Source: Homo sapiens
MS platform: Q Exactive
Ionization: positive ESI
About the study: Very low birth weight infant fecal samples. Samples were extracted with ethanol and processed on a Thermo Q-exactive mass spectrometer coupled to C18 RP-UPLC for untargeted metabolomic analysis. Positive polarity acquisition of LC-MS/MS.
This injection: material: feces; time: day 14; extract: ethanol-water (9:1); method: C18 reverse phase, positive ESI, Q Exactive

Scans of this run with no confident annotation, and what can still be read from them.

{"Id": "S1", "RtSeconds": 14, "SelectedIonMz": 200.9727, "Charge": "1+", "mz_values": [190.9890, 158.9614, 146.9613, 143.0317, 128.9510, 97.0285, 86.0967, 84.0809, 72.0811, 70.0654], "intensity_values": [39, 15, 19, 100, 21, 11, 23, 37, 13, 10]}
Best ion formula, uncertain: C7H2N2NaO2S+. Another ion of the same compound would help confirm this. Some main peaks are unassigned, so the spectrum may be mixed.

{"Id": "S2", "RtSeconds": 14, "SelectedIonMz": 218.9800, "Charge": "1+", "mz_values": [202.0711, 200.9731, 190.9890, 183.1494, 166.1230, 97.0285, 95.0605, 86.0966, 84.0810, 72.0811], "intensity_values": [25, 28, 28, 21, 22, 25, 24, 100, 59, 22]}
Likely inorganic or metal-containing ion. This scan alone may not settle the call.

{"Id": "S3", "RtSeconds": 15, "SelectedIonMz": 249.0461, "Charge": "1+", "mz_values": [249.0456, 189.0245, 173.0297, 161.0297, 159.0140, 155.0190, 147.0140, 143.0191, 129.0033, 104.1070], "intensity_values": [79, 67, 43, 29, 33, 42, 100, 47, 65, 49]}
Mass differences fit C2H4O2 to 189.0245.

{"Id": "S4", "RtSeconds": 16, "SelectedIonMz": 309.1663, "Charge": "1+", "mz_values": [309.1655, 291.1548, 273.1443, 256.1179, 225.1235, 147.1129, 130.0863, 128.0707, 86.0966, 84.0810], "intensity_values": [40, 42, 39, 22, 25, 29, 23, 49, 22, 100], "ann": ["C12H25N2O7+ precursor", "C12H23N2O6+ (loss of H2O)", "C12H21N2O5+ (loss of 2 H2O)", "C12H18NO5+ (loss of 2 H2O + NH3)", "C11H17N2O3+ (loss of CH8O4)", "C6H15N2O2+ (piece *NCCCCC(N)C(=O)O)", "C6H12NO2+ (piece *CCCCC(N)C(=O)O)", "C6H10NO2+ (loss of C6H15NO5)", "C5H12N+", "C5H10N+"]}
[M+H]+ of C12H24N2O7, probably fructosyl-lysine, NC(CCCCNCC(=O)C(O)C(O)C(O)CO)C(=O)O.
Possible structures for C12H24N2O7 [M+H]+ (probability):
- fructosyl-lysine, NC(CCCCNCC(=O)C(O)C(O)C(O)CO)C(=O)O, p=79%
- none of these, p=21%

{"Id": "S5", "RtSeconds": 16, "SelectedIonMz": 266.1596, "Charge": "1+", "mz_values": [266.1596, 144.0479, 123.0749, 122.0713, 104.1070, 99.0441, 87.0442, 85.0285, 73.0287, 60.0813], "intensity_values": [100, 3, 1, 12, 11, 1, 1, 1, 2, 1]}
The ion is C11H24NO6+.

{"Id": "S6", "RtSeconds": 16, "SelectedIonMz": 730.2357, "Charge": "1+", "mz_values": [730.2362, 550.1741, 429.0765, 406.1310, 388.1207, 365.1056, 208.0584, 203.0532, 138.0551, 122.9246], "intensity_values": [100, 25, 52, 39, 54, 39, 25, 47, 33, 28], "ann": ["C26H45NNaO21+ precursor", "C20H33NNaO15+ (loss of C6H12O6)", "C13H19NO15+•", "C14H25NNaO11+", "C14H23NNaO10+", "C12H22NaO11+", "C8H11NNaO4+", "C6H12NaO6+", "C7H8NO2+", ""]}
Likely Glycan LNT, CC(=O)NC1C(OC2C(O)C(CO)OC(OC3C(CO)OC(O)C(O)C3O)C2O)OC(CO)C(O)C1OC1OC(CO)C(O)C(O)C1O or a close isomer (C26H45NO21, [M+Na]+).
Possible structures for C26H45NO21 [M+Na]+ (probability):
- Glycan LNT, CC(=O)NC1C(OC2C(O)C(CO)OC(OC3C(CO)OC(O)C(O)C3O)C2O)OC(CO)C(O)C1OC1OC(CO)C(O)C(O)C1O, p=5%
- beta-Gal-(1->3)-GlcNAc-(1->3)-Gal-(1->3)-Glc, CC(=O)NC1C(OC2C(O)C(CO)OC(OC3C(O)C(O)OC(CO)C3O)C2O)OC(CO)C(O)C1OC1OC(CO)C(O)C(O)C1O, p=4%
- CC(=O)NC1C(OC2C(O)C(O)OC(CO)C2O)OC(CO)C(O)C1OC1OC(CO)C(O)C(OC2OC(CO)C(O)C(O)C2O)C1O, p=3%
- none of these, p=88%

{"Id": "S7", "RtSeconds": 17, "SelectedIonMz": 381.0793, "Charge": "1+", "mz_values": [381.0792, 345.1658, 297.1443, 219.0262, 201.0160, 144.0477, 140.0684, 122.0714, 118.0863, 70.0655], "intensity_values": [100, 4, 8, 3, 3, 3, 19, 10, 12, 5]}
Mass differences fit C6H10O5 to 219.0262, C6H12O6 to 201.0160. Small ions: 118.0863 C5H12NO2+, 70.0655 C4H8N+. Commonly read as 70.0655 (proline immonium), though other structures fit.

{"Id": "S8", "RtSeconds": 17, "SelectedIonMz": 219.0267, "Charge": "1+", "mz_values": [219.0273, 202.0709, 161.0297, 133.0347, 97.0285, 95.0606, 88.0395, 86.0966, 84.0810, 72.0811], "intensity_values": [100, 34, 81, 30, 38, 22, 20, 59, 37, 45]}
Small ions: 88.0395 C3H6NO2+.

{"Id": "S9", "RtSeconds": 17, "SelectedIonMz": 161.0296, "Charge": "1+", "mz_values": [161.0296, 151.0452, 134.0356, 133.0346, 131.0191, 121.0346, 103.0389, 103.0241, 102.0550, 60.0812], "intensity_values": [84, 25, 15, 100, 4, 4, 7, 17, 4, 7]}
Probably not a sample metabolite as such: magnesium adduct ion, MgC4H9O5+.

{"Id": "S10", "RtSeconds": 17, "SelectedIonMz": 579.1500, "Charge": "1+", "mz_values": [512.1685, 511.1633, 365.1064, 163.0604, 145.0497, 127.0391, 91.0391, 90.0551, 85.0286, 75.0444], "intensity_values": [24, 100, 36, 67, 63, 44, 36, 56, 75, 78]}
Small ions: 91.0391 C3H7O3+, 90.0551 C3H8NO2+, 85.0286 C4H5O2+, 75.0444 C3H7O2+.

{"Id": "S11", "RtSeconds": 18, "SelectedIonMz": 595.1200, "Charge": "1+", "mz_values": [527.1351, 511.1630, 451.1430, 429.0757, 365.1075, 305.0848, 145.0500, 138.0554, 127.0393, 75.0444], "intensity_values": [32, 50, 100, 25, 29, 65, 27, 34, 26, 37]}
Small ions: 138.0554 C7H8NO2+, 127.0393 C6H7O3+, 75.0444 C3H7O2+.

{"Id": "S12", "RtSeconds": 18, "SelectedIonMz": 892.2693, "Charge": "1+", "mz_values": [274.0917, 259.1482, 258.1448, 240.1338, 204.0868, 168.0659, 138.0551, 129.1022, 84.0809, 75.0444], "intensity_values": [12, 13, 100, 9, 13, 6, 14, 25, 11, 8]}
The ion is C32H55KNO25+. Another ion of the same compound would help confirm this.

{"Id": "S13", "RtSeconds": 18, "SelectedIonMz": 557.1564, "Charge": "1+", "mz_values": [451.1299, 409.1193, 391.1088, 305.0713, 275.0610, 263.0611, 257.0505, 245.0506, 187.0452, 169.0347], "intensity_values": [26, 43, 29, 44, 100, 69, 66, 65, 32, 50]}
Tentative formulas, best first: C28H30O10P+ (100% of fragment height).

{"Id": "S14", "RtSeconds": 18, "SelectedIonMz": 1022.3518, "Charge": "1+", "mz_values": [511.1650, 388.1182, 366.1383, 204.0870, 186.0760, 168.0656, 144.0657, 138.0550, 126.0550, 75.0446], "intensity_values": [8, 13, 15, 100, 31, 40, 9, 87, 20, 17], "ann": ["", "C23H18NO5+", "", "C8H14NO5+", "C8H12NO4+", "C8H10NO3+", "C6H10NO3+", "C7H8NO2+", "C6H8NO2+", "C3H7O2+"]}
Tentatively CC(=O)NC1C(OC2C(O)C(CO)OC(OC3C(CO)OC(O)C(O)C3O)C2O)OC(CO)C(O)C1OC1OC(C)C(OC2OC(CO)C(O)C(O)C2OC2OC(C)C(O)C(O)C2O)C(O)C1O or a related isomer (C38H65NO29, [M+Na]+). Another ion of the same compound would help confirm this.

{"Id": "S15", "RtSeconds": 19, "SelectedIonMz": 854.3105, "Charge": "1+", "mz_values": [366.1403, 205.0902, 204.0868, 186.0762, 168.0656, 144.0656, 138.0550, 126.0550, 84.0445, 75.0443], "intensity_values": [18, 7, 100, 29, 35, 10, 69, 28, 4, 7], "ann": ["C14H24NO10+", "", "C8H14NO5+", "C8H12NO4+", "C8H10NO3+", "C6H10NO3+", "C7H8NO2+", "C6H8NO2+", "C4H6NO+", "C3H7O2+"]}
Ion C32H56NO25+, likely [M+H]+ of C32H55NO25; structure open.
Possible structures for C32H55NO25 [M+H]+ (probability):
- CC(=O)NC1C(OC2C(O)C(CO)OC(OC3C(CO)OC(O)C(O)C3O)C2O)OC(CO)C(OC2OC(C)C(O)C(O)C2O)C1OC1OC(CO)C(O)C(O)C1O, p=5%
- Glycan LNFP III, CC(=O)NC1C(OC2C(O)C(CO)OC(OC3C(CO)OC(O)C(O)C3O)C2O)OC(CO)C(OC2OC(CO)C(O)C(O)C2O)C1OC1OC(C)C(O)C(O)C1O, p=5%
- CC(=O)NC1C(OC2C(CO)OC(OC3C(CO)OC(O)C(O)C3O)C(O)C2O)OC(CO)C(OC2OC(CO)C(O)C(O)C2O)C1OC1OC(C)C(O)C(O)C1O, p=4%
- Lacto-N-fucopentaose-2, CC(=O)NC1C(OC2C(O)C(CO)OC(OC(C(O)CO)C(O)C(O)C=O)C2O)OC(CO)C(OC2OC(C)C(O)C(O)C2O)C1OC1OC(CO)C(O)C(O)C1O, p=4%
- none of these, p=82%

{"Id": "S16", "RtSeconds": 19, "SelectedIonMz": 708.2563, "Charge": "1+", "mz_values": [366.1399, 205.0901, 204.0868, 186.0762, 168.0656, 144.0656, 139.0586, 138.0550, 126.0550, 84.0445], "intensity_values": [35, 8, 100, 34, 41, 14, 6, 89, 42, 8], "ann": ["C14H24NO10+", "", "C8H14NO5+", "C8H12NO4+", "C8H10NO3+", "C6H10NO3+", "", "C7H8NO2+", "C6H8NO2+", "C4H6NO+"]}
Tentatively (a-mannosyl)2-b-mannosyl-N-acetylglucosamine, CC(=O)NC1C(O)OC(CO)C(OC2OC(CO)C(O)C(OC3OC(CO)C(O)C(OC4OC(CO)C(O)C(O)C4O)C3O)C2O)C1O or a related isomer (C26H45NO21, [M+H]+). Likely class: Organooxygen compounds.

{"Id": "S17", "RtSeconds": 20, "SelectedIonMz": 634.2200, "Charge": "1+", "mz_values": [292.1023, 274.0919, 197.0445, 167.0340, 163.0602, 145.0496, 127.0390, 121.0285, 91.0390, 85.0286], "intensity_values": [22, 100, 23, 35, 22, 21, 13, 33, 14, 23], "ann": ["C11H18NO8+", "C11H16NO7+", "C9H9O5+", "C8H7O4+", "C6H11O5+", "C6H9O4+", "C6H7O3+", "C7H5O2+", "C3H7O3+", "C4H5O2+"]}
Ion C23H40NO19+, likely [M+H]+ of C23H39NO19; structure open.
Possible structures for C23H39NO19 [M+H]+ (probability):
- Glycan 3'-Sialyllactose, CC(=O)NC1C(O)CC(OC2C(O)C(CO)OC(OC3C(CO)OC(O)C(O)C3O)C2O)(C(=O)O)OC1C(O)C(O)CO, p=30%
- Glycan 6'-Sialyllactose, CC(=O)NC1C(O)CC(OCC2OC(OC3C(CO)OC(O)C(O)C3O)C(O)C(O)C2O)(C(=O)O)OC1C(O)C(O)CO, p=15%
- 3'-Sialyllactose, CC(=O)NC1C(O)CC(OC2C(O)C(CO)OC(OC(C(O)CO)C(O)C(O)C=O)C2O)(C(=O)O)OC1C(O)C(O)CO, p=9%
- CC(=O)NC1C(O)CC(OCC2OC(OC(C(O)CO)C(O)C(O)C=O)C(O)C(O)C2O)(C(=O)O)OC1C(O)C(O)CO, p=6%
- CC(=O)NC1C(O)CC(OC2C(O)C(CO)OC(OC3C(O)C(O)OC(CO)C3O)C2O)(C(=O)O)OC1C(O)C(O)CO, p=4%
- none of these, p=36%

{"Id": "S18", "RtSeconds": 20, "SelectedIonMz": 692.2600, "Charge": "1+", "mz_values": [205.0903, 204.0868, 186.0762, 168.0657, 144.0656, 138.0550, 126.0550, 84.0446, 75.0444, 60.0449], "intensity_values": [9, 100, 43, 17, 26, 35, 66, 11, 7, 8], "ann": ["", "C8H14NO5+", "C8H12NO4+", "C8H10NO3+", "C6H10NO3+", "C7H8NO2+", "C6H8NO2+", "C4H6NO+", "C3H7O2+", "C2H6NO+"]}
Tentatively alpha-Galp-(1->4)-[alpha-Fucp-(1->2)]-Galp-(1->4)-GlcpNAc, CC(=O)NC1C(O)OC(CO)C(OC2OC(CO)C(OC3OC(CO)C(O)C(O)C3O)C(O)C2OC2OC(C)C(O)C(O)C2O)C1O or a related isomer (C26H45NO20, [M+H]+). Likely class: Organooxygen compounds.

{"Id": "S19", "RtSeconds": 21, "SelectedIonMz": 512.1994, "Charge": "1+", "mz_values": [366.1422, 205.0902, 204.0869, 186.0763, 168.0658, 144.0656, 139.0585, 138.0551, 126.0551, 75.0444], "intensity_values": [7, 7, 93, 37, 43, 15, 7, 100, 24, 29], "ann": ["", "", "C8H14NO5+", "C8H12NO4+", "C8H10NO3+", "C6H10NO3+", "", "C7H8NO2+", "C6H8NO2+", "C3H7O2+"]}
Tentatively globo-H, CC(=O)NC1C(O)OC(CO)C(O)C1OC1OC(CO)C(O)C(O)C1OC1OC(C)C(O)C(O)C1O or a related isomer (C20H35NO15, [M+H-H2O]+).
Possible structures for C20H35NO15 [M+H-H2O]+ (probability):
- globo-H, CC(=O)NC1C(O)OC(CO)C(O)C1OC1OC(CO)C(O)C(O)C1OC1OC(C)C(O)C(O)C1O, p=26%
- Glycan Le-X Trisaccharide, CC(=O)NC1C(O)OC(CO)C(OC2OC(CO)C(O)C(O)C2O)C1OC1OC(C)C(O)C(O)C1O, p=8%
- Glycan Le-A Trisaccharide, CC(=O)NC1C(O)OC(CO)C(OC2OC(C)C(O)C(O)C2O)C1OC1OC(CO)C(O)C(O)C1O, p=6%
- none of these, p=60%

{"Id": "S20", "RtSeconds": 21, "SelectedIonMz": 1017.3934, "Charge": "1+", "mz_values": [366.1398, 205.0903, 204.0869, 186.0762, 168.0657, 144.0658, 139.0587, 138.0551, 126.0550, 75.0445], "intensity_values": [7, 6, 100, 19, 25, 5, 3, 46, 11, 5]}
Small ions: 144.0658 C6H10NO3+, 75.0445 C3H7O2+.

{"Id": "S21", "RtSeconds": 22, "SelectedIonMz": 344.1342, "Charge": "1+", "mz_values": [327.1263, 326.1234, 308.1124, 280.1176, 194.0813, 182.0813, 165.0548, 148.0757, 136.0758, 127.0391], "intensity_values": [20, 100, 56, 44, 19, 32, 40, 31, 31, 15], "ann": ["", "C15H20NO7+ (loss of H2O)", "C15H18NO6+ (loss of 2 H2O)", "C14H18NO5+ (loss of CH2O2 + H2O)", "C10H12NO3+ (loss of C5H10O5)", "C9H12NO3+ (loss of C6H10O5)", "C9H9O3+ (loss of C6H13NO5)", "C9H10NO+ (loss of C6H12O7)", "C8H10NO+", "C6H7O3+"]}
Likely N-Fructosyl tyrosine, O=C(O)C(Cc1ccc(O)cc1)NCC1(O)OC(CO)C(O)C1O or a close isomer (C15H21NO8, [M+H]+).
Possible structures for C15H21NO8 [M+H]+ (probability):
- N-(1-deoxy-fructopyranos-1-yl)-tyrosine betaine, O=C(O)C(Cc1ccc(O)cc1)NCC1(O)OCC(O)C(O)C1O, p=18%
- N-Fructosyl tyrosine, O=C(O)C(Cc1ccc(O)cc1)NCC1(O)OC(CO)C(O)C1O, p=17%
- O=C(O)C(Cc1ccc(O)cc1)NCC(=O)C(O)C(O)C(O)CO, p=3%
- none of these, p=62%

{"Id": "S22", "RtSeconds": 23, "SelectedIonMz": 241.1546, "Charge": "1+", "mz_values": [241.1549, 212.1032, 185.0921, 183.1130, 167.1181, 128.0819, 121.0649, 86.0966, 84.0446, 75.0444], "intensity_values": [100, 6, 4, 8, 6, 11, 7, 3, 3, 3], "ann": ["C12H21N2O3+ precursor", "", "C8H13N2O3+ (loss of C4H8)", "C9H15N2O2+ (loss of C3H6O)", "C9H15N2O+ (loss of C3H6O2)", "", "C8H9O+ (loss of C4H12N2O2)", "C5H12N+ (loss of C7H9NO3)", "C4H6NO+ (loss of C8H15NO2)", "C3H7O2+ (loss of C9H14N2O)"]}
Best ion formula, uncertain: C12H21N2O3+.

{"Id": "S23", "RtSeconds": 24, "SelectedIonMz": 388.2088, "Charge": "1+", "mz_values": [388.2078, 370.1975, 352.1870, 334.1760, 305.1684, 304.1651, 209.1286, 207.1130, 179.1180, 121.0649], "intensity_values": [43, 29, 23, 25, 19, 99, 53, 79, 100, 25], "ann": ["C17H30N3O7+ precursor", "C17H28N3O6+ (loss of H2O)", "C17H26N3O5+ (loss of 2 H2O)", "C17H24N3O4+ (loss of 3 H2O)", "", "C16H22N3O3+ (loss of CH8O4)", "C11H17N2O2+ (loss of C6H13NO5)", "C11H15N2O2+ (loss of C6H15NO5)", "C10H15N2O+", "C8H9O+"]}
Ion C17H30N3O7+, likely [M+H]+ of C17H29N3O7; structure open.
Possible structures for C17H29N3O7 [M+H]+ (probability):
- O=C(CNCCCCC1NC(=O)C2CCCN2C1=O)C(O)C(O)C(O)CO (in silico), p=20%
- none of these, p=80%

{"Id": "S24", "RtSeconds": 25, "SelectedIonMz": 258.1337, "Charge": "1+", "mz_values": [258.1322, 241.0819, 212.1308, 198.1217, 143.0580, 130.0500, 125.0711, 97.0286, 86.0966, 84.0446], "intensity_values": [50, 22, 24, 26, 21, 40, 20, 27, 19, 100], "ann": ["C12H20NO5+ precursor", "", "", "", "", "C5H8NO3+ (loss of C7H12O2)", "", "C5H5O2+ (loss of C7H15NO3)", "C5H12N+ (loss of C7H8O5)", "C4H6NO+ (loss of C8H14O4)"]}
Ion C12H20NO5+, likely [M+H]+ of C12H19NO5; structure open.
Possible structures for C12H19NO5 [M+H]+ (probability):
- 2-[[(E)-hept-2-enoyl]amino]pentanedioic acid, CCCCC=CC(=O)NC(CCC(=O)O)C(=O)O, p=8%
- 2-(cyclohexanecarbonylamino)pentanedioic acid, O=C(O)CCC(NC(=O)C1CCCCC1)C(=O)O, p=8%
- none of these, p=84%

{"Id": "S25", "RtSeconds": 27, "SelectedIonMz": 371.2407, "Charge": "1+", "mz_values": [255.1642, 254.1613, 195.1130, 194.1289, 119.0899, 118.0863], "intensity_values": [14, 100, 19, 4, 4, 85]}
Small ions: 118.0863 C5H12NO2+.

{"Id": "S26", "RtSeconds": 27, "SelectedIonMz": 468.2180, "Charge": "1+", "mz_values": [414.1871, 384.1773, 299.1600, 281.1494, 279.1337, 254.1612, 251.1392, 204.0870, 173.1286, 86.0966], "intensity_values": [21, 53, 25, 50, 38, 31, 100, 21, 28, 27], "ann": ["C18H28N3O8+ (loss of 3 H2O)", "C17H26N3O7+ (loss of CH8O4)", "C14H23N2O5+ (loss of C4H11NO6)", "", "", "C10H24NO6+", "C13H19N2O3+", "C8H14NO5+", "C8H17N2O2+", "C5H12N+"]}
Ion C18H34N3O11+, likely [M+H]+ of C18H33N3O11; structure open.

{"Id": "S27", "RtSeconds": 28, "SelectedIonMz": 226.1202, "Charge": "1+", "mz_values": [226.1225, 210.0957, 209.1274, 209.0925, 182.1009, 181.0973, 177.0548, 167.0705, 84.0446, 70.0655], "intensity_values": [4, 13, 21, 100, 4, 36, 5, 15, 11, 52], "ann": ["", "", "", "C10H13N2O3+ (loss of NH3)", "", "C9H13N2O2+ (loss of CH3NO)", "", "C9H11O3+ (loss of CH5N3)", "C4H6NO+ (loss of C6H10N2O2)", "C4H8N+ (loss of C6H8N2O3)"]}
Ion C10H16N3O3+, likely [M+H]+ of C10H15N3O3; structure open. Likely class: Carboxylic acids and derivatives.
Possible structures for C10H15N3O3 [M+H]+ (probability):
- NC(=O)CCC1NC(=O)C2CCCN2C1=O (in silico), p=20%
- NC(=O)C1CCC(=O)N2CCCC2C(=O)N1, p=4%
- NC(=O)C1CCCN1C(=O)C1CCC(=O)N1, p=3%
- none of these, p=73%

{"Id": "S28", "RtSeconds": 31, "SelectedIonMz": 305.1618, "Charge": "1+", "mz_values": [305.1601, 235.1193, 180.1136, 173.1288, 143.9868, 121.0649, 88.1123, 86.0966, 72.0811, 70.0655], "intensity_values": [100, 6, 16, 8, 6, 15, 10, 9, 6, 7], "ann": ["C15H21N4O3+ precursor", "C11H15N4O2+ (loss of C4H6O)", "C9H14N3O+ (loss of C6H7NO2)", "C8H17N2O2+ (loss of C7H4N2O)", "", "C8H9O+ (loss of C7H12N4O2)", "C5H14N+", "C5H12N+", "C4H10N+", "C4H8N+"]}
Best ion formula, uncertain: C15H21N4O3+.

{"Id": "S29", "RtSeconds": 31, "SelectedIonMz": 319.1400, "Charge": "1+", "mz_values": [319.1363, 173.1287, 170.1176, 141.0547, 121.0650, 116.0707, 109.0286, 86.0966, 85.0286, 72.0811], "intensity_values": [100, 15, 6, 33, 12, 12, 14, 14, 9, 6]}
Tentative formulas, best first: C15H19N4O4+ (97% of fragment height). Small ions: 116.0707 C5H10NO2+, 109.0286 C6H5O2+, 86.0966 C5H12N+, 85.0286 C4H5O2+, 72.0811 C4H10N+. Commonly read as 86.0966 (leucine or isoleucine immonium), though other structures fit.

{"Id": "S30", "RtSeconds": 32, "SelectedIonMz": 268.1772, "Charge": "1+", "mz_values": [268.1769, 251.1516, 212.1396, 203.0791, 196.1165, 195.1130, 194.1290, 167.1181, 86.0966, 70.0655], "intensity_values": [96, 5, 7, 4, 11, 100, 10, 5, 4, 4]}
Best ion formula, uncertain: C11H26NO6+. This scan alone may not settle the call. Some main peaks are unassigned, so the spectrum may be mixed.

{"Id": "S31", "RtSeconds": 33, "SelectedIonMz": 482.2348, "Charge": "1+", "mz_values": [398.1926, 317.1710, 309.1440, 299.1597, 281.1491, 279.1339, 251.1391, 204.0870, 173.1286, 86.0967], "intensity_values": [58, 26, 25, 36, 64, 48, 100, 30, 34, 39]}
Small ions: 86.0967 C5H12N+. Commonly read as 86.0967 (leucine or isoleucine immonium), though other structures fit.

{"Id": "S32", "RtSeconds": 33, "SelectedIonMz": 245.0960, "Charge": "1+", "mz_values": [245.0966, 182.1009, 181.0973, 125.0710, 121.0649, 116.0708, 86.0967, 70.0655], "intensity_values": [6, 11, 100, 6, 11, 4, 3, 6], "ann": ["C10H17N2O3S+ precursor", "", "C9H13N2O2+ (loss of CH4OS)", "C6H9N2O+ (loss of C4H8O2S)", "C8H9O+ (loss of C2H8N2O2S)", "", "", "C4H8N+ (loss of C6H9NO3S)"]}
Tentatively Cyclo(L-Pro-OMet), C[S+]([O-])CCC1NC(=O)C2CCCN2C1=O or a related isomer (C10H16N2O3S, [M+H]+). Likely class: Carboxylic acids and derivatives.
Possible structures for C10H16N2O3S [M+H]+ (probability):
- Cyclo(L-Pro-OMet), C[S+]([O-])CCC1NC(=O)C2CCCN2C1=O, p=60%
- none of these, p=40%

{"Id": "S33", "RtSeconds": 34, "SelectedIonMz": 286.1758, "Charge": "1+", "mz_values": [286.1758, 269.1492, 240.1343, 195.1128, 185.1285, 158.1177, 129.1022, 102.0550, 84.0809, 84.0445], "intensity_values": [100, 6, 8, 12, 33, 20, 67, 7, 35, 19], "ann": ["C13H24N3O4+ precursor", "C13H21N2O4+ (loss of NH3)", "C11H18N3O3+ (loss of C2H6O)", "C10H15N2O2+ (loss of C3H9NO2)", "C9H17N2O2+ (loss of C4H7NO2)", "C8H16NO2+ (loss of C5H8N2O2)", "C6H13N2O+ (loss of C7H11NO3)", "C4H8NO2+ (loss of C9H16N2O2)", "C5H10N+", "C4H6NO+"]}
Best ion formula, uncertain: C13H24N3O4+. This scan alone may not settle the call.

{"Id": "S34", "RtSeconds": 34, "SelectedIonMz": 255.1701, "Charge": "1+", "mz_values": [255.1700, 225.1599, 196.1163, 195.1128, 194.1287, 185.0921, 167.0814, 155.0815, 149.0710, 71.0858], "intensity_values": [100, 7, 3, 22, 3, 12, 1, 2, 2, 2], "ann": ["C13H23N2O3+ precursor", "C12H21N2O2+ (loss of CH2O)", "", "C10H15N2O2+ (loss of C3H8O)", "", "C8H13N2O3+ (loss of C5H10)", "C8H11N2O2+ (loss of C5H12O)", "C7H11N2O2+ (loss of C6H12O)", "", "C5H11+ (loss of C8H12N2O3)"]}
Best ion formula, uncertain: C13H23N2O3+.
